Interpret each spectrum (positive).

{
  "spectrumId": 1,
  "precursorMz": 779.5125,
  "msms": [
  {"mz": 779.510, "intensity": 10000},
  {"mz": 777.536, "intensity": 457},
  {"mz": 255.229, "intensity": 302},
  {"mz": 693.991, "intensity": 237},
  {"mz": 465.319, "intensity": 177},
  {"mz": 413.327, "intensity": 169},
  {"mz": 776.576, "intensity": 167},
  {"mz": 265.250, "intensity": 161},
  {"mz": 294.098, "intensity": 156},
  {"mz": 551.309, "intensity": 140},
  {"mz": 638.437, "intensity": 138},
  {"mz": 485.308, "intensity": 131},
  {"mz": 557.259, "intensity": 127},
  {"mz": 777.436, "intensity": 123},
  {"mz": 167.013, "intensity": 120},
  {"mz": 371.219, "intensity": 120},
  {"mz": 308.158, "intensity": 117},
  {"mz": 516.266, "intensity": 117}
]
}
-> Best ion formula, uncertain: C38H76NaO14+. Another ion of the same compound would help confirm this. Elutes at 416 s.

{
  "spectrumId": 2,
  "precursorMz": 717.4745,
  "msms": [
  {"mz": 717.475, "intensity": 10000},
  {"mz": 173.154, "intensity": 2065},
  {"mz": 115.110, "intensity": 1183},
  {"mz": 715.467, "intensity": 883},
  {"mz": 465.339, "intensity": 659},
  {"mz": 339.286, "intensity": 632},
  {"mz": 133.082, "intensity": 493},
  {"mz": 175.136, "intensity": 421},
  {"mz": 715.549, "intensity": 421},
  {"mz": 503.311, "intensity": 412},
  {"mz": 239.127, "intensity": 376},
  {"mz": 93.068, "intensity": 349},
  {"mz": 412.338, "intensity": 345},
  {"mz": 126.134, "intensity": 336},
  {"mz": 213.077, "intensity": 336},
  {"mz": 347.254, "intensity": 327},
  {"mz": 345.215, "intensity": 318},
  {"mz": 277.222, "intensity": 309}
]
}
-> Low-mass fragments fit 173.154 C10H21O2+. Elutes at 431 s.

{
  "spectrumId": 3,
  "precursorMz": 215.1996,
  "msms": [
  {"mz": 215.200, "intensity": 10000, "ann": "C13H27O2+ precursor"},
  {"mz": 103.076, "intensity": 1332, "ann": "C5H11O2+"},
  {"mz": 117.090, "intensity": 679},
  {"mz": 97.065, "intensity": 496, "ann": "C6H9O+"},
  {"mz": 163.147, "intensity": 240, "ann": "C12H19+"},
  {"mz": 131.109, "intensity": 189},
  {"mz": 198.145, "intensity": 179},
  {"mz": 89.063, "intensity": 173},
  {"mz": 159.128, "intensity": 173},
  {"mz": 153.093, "intensity": 160},
  {"mz": 183.173, "intensity": 157, "ann": "C12H23O+"},
  {"mz": 199.166, "intensity": 147}
]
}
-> Tentatively Methyl laurate, CCCCCCCCCCCC(=O)OC or a related isomer (C13H26O2, [M+H]+). Elutes at 444 s.
Structure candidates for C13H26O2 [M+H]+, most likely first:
0.61 Methyl laurate, CCCCCCCCCCCC(=O)OC
0.05 Octyl 2-methylbutyrate, CCCCCCCCOC(=O)C(C)CC
0.05 Undecyl acetate, CCCCCCCCCCCOC(C)=O
0.03 Octyl isovalerate, CCCCCCCCOC(=O)CC(C)C
0.26 none of these

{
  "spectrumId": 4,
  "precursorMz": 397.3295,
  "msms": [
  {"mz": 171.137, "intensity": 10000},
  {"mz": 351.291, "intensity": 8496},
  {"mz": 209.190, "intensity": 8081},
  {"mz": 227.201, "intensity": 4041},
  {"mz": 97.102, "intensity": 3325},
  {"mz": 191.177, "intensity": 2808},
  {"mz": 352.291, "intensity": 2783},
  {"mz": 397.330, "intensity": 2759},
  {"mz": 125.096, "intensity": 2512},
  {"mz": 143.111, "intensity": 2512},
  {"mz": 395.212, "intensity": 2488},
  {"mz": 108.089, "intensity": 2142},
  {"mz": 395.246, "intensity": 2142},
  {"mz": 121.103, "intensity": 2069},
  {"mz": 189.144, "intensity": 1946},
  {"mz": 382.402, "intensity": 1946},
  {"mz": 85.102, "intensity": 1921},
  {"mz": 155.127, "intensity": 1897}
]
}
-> C24H45O4+; most likely C24H44O4 as [M+H]+. No structure assigned. Elutes at 515 s.

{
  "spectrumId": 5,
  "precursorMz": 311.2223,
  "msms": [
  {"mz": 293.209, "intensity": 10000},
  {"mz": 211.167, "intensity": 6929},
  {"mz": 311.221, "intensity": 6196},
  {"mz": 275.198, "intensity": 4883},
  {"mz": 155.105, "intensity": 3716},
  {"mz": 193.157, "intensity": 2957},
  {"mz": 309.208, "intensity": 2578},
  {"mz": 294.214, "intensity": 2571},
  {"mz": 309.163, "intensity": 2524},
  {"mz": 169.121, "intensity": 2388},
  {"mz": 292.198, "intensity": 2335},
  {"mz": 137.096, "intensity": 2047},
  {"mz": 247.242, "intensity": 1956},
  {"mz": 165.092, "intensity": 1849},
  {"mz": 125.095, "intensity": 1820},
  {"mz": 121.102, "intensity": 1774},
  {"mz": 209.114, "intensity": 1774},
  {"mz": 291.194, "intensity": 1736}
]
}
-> Best ion formula, uncertain: C18H31O4+. A better scan would help confirm this. Elutes at 540 s.

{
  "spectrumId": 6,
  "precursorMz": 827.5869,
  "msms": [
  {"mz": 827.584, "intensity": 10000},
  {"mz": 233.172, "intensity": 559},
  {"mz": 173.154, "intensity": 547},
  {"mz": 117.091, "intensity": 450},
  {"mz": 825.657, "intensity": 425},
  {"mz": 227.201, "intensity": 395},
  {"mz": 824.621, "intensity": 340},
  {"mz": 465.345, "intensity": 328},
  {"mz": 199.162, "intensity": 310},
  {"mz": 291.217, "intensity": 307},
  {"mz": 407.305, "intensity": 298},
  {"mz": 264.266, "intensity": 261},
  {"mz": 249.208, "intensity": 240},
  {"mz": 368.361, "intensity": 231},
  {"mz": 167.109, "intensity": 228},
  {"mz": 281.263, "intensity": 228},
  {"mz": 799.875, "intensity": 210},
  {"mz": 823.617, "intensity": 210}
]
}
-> Low-mass fragments fit 173.154 C10H21O2+, 117.091 C6H13O2+. Elutes at 548 s.

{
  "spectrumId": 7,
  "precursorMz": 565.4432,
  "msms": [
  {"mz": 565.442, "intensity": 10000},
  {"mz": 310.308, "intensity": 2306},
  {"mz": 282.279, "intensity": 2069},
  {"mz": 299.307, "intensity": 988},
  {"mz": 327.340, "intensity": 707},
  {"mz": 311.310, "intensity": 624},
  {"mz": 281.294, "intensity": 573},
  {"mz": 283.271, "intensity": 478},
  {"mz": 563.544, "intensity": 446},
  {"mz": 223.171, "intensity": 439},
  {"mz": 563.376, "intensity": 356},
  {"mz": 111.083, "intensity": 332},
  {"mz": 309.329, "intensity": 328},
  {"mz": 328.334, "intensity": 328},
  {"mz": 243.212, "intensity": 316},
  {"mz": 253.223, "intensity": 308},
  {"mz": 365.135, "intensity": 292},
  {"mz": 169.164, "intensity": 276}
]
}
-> Unassigned. Elutes at 561 s.

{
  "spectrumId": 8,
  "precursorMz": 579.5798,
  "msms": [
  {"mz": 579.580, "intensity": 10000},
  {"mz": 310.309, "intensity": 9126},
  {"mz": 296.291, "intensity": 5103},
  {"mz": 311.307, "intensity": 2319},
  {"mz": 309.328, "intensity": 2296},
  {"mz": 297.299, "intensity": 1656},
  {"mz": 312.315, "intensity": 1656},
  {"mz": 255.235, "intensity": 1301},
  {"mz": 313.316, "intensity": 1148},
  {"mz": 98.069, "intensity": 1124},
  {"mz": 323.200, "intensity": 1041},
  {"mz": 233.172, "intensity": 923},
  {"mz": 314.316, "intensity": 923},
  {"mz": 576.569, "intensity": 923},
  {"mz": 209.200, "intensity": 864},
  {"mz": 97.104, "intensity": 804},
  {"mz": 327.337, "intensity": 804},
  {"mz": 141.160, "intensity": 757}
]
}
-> Best ion formula, uncertain: C37H75N2O2+. Elutes at 561 s.

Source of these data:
Organism or sample type: Homo sapiens
Mass spectrometer: maXis
Preparation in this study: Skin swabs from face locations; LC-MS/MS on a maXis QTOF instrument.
Treatment: Colgate facial cleanser
Time: day 1, 8 hours after first use
Material: facial skin swab
Dataset: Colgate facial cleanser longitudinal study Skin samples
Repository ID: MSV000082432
